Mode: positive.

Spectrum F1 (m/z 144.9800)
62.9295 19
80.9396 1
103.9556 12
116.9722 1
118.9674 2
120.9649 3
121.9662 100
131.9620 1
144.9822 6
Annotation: Likely inorganic or metal-containing ion. A better scan would help confirm this. RT = 562 s

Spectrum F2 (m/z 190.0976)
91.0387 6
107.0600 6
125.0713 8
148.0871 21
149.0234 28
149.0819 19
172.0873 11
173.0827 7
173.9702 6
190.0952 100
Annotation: Mass differences fit H2O to 172.0873, C2H2O to 148.0871. RT = 564 s

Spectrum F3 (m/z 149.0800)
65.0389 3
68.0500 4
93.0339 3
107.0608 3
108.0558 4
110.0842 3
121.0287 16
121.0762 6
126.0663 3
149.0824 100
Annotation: Unassigned. RT = 567 s

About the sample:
MS platform: Q Exactive
Study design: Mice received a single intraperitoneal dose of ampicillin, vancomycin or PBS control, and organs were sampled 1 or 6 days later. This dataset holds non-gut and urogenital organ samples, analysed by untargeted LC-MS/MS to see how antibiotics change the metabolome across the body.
Run type: blank
Study: ABX 3D Mouse Plates 22-28
